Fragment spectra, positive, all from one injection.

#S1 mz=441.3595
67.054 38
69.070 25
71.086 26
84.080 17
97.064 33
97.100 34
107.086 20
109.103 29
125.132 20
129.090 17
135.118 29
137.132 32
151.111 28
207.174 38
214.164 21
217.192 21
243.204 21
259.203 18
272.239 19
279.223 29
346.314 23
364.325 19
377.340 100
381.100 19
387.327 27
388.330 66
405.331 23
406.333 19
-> Mass differences fit 3 H2O to 387.327. Fragments with one fitting formula: 137.132 C10H17+, 125.132 C9H17+, 107.086 C8H11+, 97.100 C7H13+, 84.080 C5H10N+, 71.086 C5H11+, 69.070 C5H9+, 67.054 C5H7+. Commonly read as 84.080 (lysine or pipecolate immonium), though other structures fit.

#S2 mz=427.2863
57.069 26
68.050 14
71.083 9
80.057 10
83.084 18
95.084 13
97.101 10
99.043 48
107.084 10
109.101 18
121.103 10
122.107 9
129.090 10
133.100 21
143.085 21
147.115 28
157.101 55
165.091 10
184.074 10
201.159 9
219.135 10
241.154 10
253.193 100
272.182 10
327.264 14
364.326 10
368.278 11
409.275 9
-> Fragments with one fitting formula: 157.101 C12H13+, 143.085 C11H11+, 133.100 C10H13+, 109.101 C8H13+, 97.101 C7H13+, 68.050 C4H6N+, 57.069 C4H9+.

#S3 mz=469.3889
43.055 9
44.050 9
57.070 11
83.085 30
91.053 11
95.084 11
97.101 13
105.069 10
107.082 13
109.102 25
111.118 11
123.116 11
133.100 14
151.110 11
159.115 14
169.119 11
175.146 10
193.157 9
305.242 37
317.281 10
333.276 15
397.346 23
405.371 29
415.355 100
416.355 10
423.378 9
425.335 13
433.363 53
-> Tentative composition C28H53O5+. Confidence 0.77.
Peak formulas, by exact mass: 415.355 C28H47O2+ (3 H2O lost) | 405.371 C27H49O2+ (CH2O2 + H2O lost) | 397.346 C28H45O+ (H8O4 lost) | 193.157 C13H21O+ | 133.100 C10H13+ | 123.116 C9H15+ | 109.102 C8H13+ | 105.069 C8H9+ | 97.101 C7H13+ | 91.053 C7H7+ | 83.085 C6H11+ | 57.070 C4H9+ | 43.055 C3H7+

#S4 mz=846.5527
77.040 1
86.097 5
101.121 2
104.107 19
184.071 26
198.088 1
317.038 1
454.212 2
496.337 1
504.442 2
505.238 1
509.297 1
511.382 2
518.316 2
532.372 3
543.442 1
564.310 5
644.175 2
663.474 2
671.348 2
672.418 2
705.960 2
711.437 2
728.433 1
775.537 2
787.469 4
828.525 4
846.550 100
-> Tentative composition C44H81NO12P+. Confidence 0.57.
Peak formulas, by exact mass: 846.550 precursor | 787.469 C41H72O12P+ (C3H9N lost) | 663.474 C39H68O6P+ (C5H13NO6 lost) | 564.310 C23H51NO12P+ | 543.442 C35H59O4+ | 532.372 C28H55NO6P+ | 511.382 C26H55O9+ | 505.238 C20H42O12P+ | 504.442 C32H58NO3+ | 496.337 C24H51NO7P+ | 454.212 C26H33NO4P+ | 198.088 C6H17NO4P+ | 184.071 C9H12O4+• | 104.107 C5H14NO+ | 86.097 C5H12N+
Candidates for C44H80NO12P [M+H]+, with the chance of each: 0.06 CCCCCCCCCCCCCCCC(=O)OCC(COP(=O)([O-])OCC[N+](C)(C)C)OC(=O)CCCC=CCC1C2CC(OO2)C1C=CC(CCCCC)OO | 0.05 CCC=CCC(O)C=CC1OC(O)CC(O)C1CC=CCCCC(=O)OC(COC(=O)CCCCCCCCCCCCCCC)COP(=O)([O-])OCC[N+](C)(C)C | 0.89 not listed

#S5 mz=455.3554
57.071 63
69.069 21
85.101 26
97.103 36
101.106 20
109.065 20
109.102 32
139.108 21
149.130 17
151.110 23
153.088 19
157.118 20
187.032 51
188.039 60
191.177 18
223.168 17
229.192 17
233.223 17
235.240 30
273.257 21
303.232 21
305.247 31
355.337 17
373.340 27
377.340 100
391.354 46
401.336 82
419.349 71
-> Fragments with one fitting formula: 109.102 C8H13+, 101.106 C5H13N2+, 85.101 C6H13+, 69.069 C5H9+, 57.071 C4H9+.

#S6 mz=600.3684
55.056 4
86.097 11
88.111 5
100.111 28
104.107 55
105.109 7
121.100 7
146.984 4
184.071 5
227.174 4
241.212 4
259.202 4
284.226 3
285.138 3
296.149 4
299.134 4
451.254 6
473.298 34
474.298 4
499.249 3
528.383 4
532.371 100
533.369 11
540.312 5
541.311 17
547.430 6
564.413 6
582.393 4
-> Fragments with one fitting formula: 104.107 C5H14NO+, 100.111 C6H14N+, 88.111 C5H14N+, 86.097 C5H12N+. Commonly read as 104.107 (choline), though other structures fit.

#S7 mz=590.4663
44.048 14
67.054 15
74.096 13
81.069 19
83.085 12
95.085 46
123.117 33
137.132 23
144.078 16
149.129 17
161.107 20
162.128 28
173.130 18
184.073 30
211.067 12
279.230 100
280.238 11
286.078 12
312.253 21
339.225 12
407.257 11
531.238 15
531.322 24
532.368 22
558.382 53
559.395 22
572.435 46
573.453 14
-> Fragments with one fitting formula: 162.128 C11H16N+, 161.107 C10H13N2+, 137.132 C10H17+, 123.117 C9H15+, 95.085 C7H11+, 83.085 C6H11+, 74.096 C4H12N+, 67.054 C5H7+, 44.048 C2H6N+.

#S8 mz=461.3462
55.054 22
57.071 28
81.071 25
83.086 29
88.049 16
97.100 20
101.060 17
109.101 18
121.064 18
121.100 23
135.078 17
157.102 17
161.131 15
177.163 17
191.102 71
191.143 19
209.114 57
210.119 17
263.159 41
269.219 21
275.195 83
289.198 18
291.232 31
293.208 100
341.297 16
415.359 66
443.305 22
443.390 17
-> Fragments with one fitting formula: 157.102 C12H13+, 109.101 C8H13+, 97.100 C7H13+, 83.086 C6H11+, 81.071 C6H9+, 57.071 C4H9+, 55.054 C4H7+.

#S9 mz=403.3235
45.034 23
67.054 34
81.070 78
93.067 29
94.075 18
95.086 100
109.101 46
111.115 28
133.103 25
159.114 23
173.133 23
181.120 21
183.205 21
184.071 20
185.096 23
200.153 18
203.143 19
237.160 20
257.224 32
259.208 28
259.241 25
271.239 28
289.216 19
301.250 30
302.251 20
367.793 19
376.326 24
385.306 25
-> Fragments with one fitting formula: 173.133 C13H17+, 109.101 C8H13+, 95.086 C7H11+, 81.070 C6H9+, 67.054 C5H7+, 45.034 C2H5O+. Ranked ion formulas (unconfirmed): C26H43O3+ 0.19; C23H47O3S+ 0.14.

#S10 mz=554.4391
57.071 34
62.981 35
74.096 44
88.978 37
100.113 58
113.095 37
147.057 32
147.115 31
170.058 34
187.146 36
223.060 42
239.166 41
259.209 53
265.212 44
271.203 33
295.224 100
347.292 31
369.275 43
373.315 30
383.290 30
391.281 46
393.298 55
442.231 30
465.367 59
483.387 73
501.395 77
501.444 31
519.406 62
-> Fragments with one fitting formula: 100.113 C6H14N+, 74.096 C4H12N+, 57.071 C4H9+.

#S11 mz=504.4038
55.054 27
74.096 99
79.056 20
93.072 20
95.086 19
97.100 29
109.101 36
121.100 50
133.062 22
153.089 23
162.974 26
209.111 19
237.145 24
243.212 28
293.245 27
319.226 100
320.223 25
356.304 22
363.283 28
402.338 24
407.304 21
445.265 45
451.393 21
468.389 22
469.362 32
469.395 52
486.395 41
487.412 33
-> Tentative composition C31H54NO4+.

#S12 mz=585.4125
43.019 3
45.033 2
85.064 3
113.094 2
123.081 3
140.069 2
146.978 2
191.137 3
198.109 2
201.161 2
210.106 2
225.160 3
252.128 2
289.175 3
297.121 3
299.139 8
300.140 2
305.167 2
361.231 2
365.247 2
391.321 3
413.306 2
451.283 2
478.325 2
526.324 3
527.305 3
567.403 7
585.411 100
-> Mass differences fit H2O to 567.403. Fragments with one fitting formula: 123.081 C8H11O+, 45.033 C2H5O+, 43.019 C2H3O+.

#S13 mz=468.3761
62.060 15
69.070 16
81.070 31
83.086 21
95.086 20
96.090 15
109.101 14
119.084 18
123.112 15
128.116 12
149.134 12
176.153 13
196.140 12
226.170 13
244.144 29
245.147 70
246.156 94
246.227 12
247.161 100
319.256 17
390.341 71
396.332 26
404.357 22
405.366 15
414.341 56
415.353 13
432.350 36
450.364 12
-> Mass differences fit H2O to 450.364, 3 H2O to 414.341. Fragments with one fitting formula: 109.101 C8H13+, 95.086 C7H11+, 83.086 C6H11+, 81.070 C6H9+, 69.070 C5H9+, 62.060 C2H8NO+.

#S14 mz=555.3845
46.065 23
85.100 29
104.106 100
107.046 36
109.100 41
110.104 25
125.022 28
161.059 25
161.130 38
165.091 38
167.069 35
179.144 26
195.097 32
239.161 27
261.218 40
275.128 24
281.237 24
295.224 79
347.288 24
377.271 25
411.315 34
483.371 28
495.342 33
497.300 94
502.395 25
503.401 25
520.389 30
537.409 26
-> Fragments with one fitting formula: 104.106 C5H14NO+, 85.100 C6H13+, 46.065 C2H8N+. Commonly read as 104.106 (choline), though other structures fit.

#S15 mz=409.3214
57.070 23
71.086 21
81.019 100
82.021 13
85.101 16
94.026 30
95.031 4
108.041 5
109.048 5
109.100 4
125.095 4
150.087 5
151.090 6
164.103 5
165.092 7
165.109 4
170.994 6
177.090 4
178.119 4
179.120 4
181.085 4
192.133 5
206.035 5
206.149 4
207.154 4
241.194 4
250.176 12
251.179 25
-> Fragments with one fitting formula: 165.092 C10H13O2+, 85.101 C6H13+, 71.086 C5H11+, 57.070 C4H9+.

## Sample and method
Source: Homo sapiens
Acquired on: 6545 Q-TOF LC/MS
Project: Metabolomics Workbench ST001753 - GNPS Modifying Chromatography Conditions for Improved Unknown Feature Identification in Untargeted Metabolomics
